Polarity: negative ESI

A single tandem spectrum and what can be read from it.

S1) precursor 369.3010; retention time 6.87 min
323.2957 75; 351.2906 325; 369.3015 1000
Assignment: Losses from the precursor: H2O to 351.2906, CH2O2 to 323.2957. Ion formula C22H41O4-; adduct and structure open. (p = 1.00)
